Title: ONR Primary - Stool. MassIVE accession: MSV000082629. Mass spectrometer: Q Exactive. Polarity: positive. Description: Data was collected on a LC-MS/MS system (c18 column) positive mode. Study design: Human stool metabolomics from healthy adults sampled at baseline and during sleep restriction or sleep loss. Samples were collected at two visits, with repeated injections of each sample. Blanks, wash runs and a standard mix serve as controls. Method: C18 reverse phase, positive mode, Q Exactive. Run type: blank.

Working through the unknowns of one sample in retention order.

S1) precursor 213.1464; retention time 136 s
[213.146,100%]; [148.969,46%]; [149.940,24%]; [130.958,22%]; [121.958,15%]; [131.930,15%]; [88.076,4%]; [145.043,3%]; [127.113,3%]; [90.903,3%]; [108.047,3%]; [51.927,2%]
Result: Likely inorganic or metal-containing ion. (p = 0.80)

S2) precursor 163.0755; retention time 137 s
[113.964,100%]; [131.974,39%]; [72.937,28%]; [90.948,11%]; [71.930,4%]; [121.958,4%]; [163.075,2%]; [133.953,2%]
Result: Ion formula C10H11O2+; adduct and structure open. Much of the strong signal is not assigned to this ion.

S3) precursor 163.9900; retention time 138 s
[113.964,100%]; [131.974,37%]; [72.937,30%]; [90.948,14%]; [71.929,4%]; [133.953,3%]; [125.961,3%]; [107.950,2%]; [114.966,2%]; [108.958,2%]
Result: Likely inorganic or metal-containing ion. (p = 0.80)

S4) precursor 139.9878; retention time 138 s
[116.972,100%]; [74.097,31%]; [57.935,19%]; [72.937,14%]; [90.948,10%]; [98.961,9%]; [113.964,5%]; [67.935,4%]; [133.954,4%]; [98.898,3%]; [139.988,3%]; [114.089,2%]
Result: Likely inorganic or metal-containing ion. (p = 0.80)

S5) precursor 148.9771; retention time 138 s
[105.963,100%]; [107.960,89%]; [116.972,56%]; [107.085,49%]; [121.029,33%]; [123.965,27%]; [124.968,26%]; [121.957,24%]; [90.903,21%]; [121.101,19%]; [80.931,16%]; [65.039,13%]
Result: Likely inorganic or metal-containing ion. (p = 0.80)

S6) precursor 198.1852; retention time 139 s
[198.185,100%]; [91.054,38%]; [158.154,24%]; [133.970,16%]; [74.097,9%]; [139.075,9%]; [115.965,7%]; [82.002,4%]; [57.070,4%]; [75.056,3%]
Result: Ion formula probably C12H24NO+. (p = 0.74).
Peaks: 57.070 C4H9+; 74.097 C4H12N+; 91.054 C7H7+; 158.154 C9H20NO+ loss of C3H4; 198.185 C12H24NO+ precursor

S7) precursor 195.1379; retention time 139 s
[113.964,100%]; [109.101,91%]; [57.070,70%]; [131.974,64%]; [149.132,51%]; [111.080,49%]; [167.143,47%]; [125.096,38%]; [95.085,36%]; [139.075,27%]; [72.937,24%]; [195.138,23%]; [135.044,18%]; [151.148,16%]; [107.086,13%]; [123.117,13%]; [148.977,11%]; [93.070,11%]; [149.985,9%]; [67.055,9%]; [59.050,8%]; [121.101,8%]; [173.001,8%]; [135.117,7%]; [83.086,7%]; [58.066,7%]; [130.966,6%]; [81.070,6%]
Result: Ion C12H19O2+, likely [M+H]+ of C12H18O2; structure open. (p = 0.73).
Peaks: 57.070 C4H9+; 59.050 C3H7O+; 67.055 C5H7+; 81.070 C6H9+; 83.086 C6H11+; 93.070 C7H9+; 95.085 C7H11+; 107.086 C8H11+ loss of C4H8O2; 109.101 C8H13+ loss of C4H6O2; 111.080 C7H11O+ loss of C5H8O; 121.101 C9H13+ loss of C3H6O2; 123.117 C9H15+ loss of C3H4O2; 125.096 C8H13O+ loss of C4H6O; 135.117 C10H15+ loss of C2H4O2; 139.075 C8H11O2+ loss of C4H8; 149.132 C11H17+ loss of CH2O2; 151.148 C11H19+ loss of CO2; 167.143 C11H19O+ loss of CO; 195.138 C12H19O2+ precursor

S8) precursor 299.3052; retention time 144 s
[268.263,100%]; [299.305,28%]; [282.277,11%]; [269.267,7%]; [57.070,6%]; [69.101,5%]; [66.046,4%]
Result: [M+H]+ of C18H38N2O; a weak lead is N-[3-(methylamino)propyl]tetradecanamide, CCCCCCCCCCCCCC(=O)NCCCNC or something close to it. (p = 0.52).
Possible structures for C18H38N2O [M+H]+ (probability): N-[3-(methylamino)propyl]tetradecanamide, CCCCCCCCCCCCCC(=O)NCCCNC: 38%; not listed: 62%
Peaks: 57.070 C4H9+; 268.263 C17H34NO+ loss of CH5N; 299.305 C18H39N2O+ precursor

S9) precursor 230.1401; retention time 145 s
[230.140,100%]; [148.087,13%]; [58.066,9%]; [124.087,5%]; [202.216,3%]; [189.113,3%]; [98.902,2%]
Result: Ion formula probably C12H16N5+. (p = 0.56).
Possible structures for C12H15N5 [M+H]+ (probability): Cc1cc(Nc2cc(C)nc(C)n2)nc(C)n1: 35%; not listed: 65%
Peaks: 58.066 C3H8N+; 124.087 C6H10N3+; 148.087 C8H10N3+ loss of C4H6N2; 189.113 C10H13N4+ loss of C2H3N; 230.140 C12H16N5+ precursor

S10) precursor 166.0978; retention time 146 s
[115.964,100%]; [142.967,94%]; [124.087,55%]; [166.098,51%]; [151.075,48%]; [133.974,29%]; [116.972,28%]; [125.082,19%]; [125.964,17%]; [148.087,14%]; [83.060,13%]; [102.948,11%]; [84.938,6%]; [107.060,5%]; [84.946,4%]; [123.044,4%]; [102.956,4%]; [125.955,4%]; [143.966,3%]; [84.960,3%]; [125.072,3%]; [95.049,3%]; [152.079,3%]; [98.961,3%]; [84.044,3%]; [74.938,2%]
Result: Ion formula probably C8H12N3O+. A better scan would help confirm this. Much of the strong signal is not assigned to this ion.

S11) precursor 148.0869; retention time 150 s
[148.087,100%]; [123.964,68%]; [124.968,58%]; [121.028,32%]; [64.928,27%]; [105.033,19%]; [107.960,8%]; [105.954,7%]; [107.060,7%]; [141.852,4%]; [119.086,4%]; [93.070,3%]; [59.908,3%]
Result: Ion formula probably C8H10N3+. A better scan would help confirm this. Much of the strong signal is not assigned to this ion.

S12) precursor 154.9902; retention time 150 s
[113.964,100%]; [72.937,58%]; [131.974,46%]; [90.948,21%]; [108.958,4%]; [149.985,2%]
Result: Likely inorganic or metal-containing ion. (p = 0.80)

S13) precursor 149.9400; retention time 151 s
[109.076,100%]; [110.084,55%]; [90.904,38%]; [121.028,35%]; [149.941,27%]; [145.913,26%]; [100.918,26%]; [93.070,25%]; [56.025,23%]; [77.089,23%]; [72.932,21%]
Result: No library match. Formula: undetermined.

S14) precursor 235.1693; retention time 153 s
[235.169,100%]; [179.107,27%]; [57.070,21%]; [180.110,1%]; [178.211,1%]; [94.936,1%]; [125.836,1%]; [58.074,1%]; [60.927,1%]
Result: [M+H]+ of C15H22O2; best candidate, uncertain: 3,5-Ditert-butyl-4-hydroxybenzaldehyde, CC(C)(C)c1cc(C=O)cc(C(C)(C)C)c1O. (p = 0.69).
Possible structures for C15H22O2 [M+H]+ (probability): 3,5-Ditert-butyl-4-hydroxybenzaldehyde, CC(C)(C)c1cc(C=O)cc(C(C)(C)C)c1O: 69%; 3,5-Di-tert-butylsalicylaldehyde, CC(C)(C)c1cc(C=O)c(O)c(C(C)(C)C)c1: 19%; 3,5-Di-tert-butylbenzoic acid, CC(C)(C)c1cc(C(=O)O)cc(C(C)(C)C)c1: 3%; not listed: 9%
Peaks: 57.070 C4H9+; 179.107 C11H15O2+ loss of C4H8; 235.169 C15H23O2+ precursor

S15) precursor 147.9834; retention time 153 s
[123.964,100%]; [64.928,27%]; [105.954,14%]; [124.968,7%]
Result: Likely inorganic or metal-containing ion. (p = 0.80)
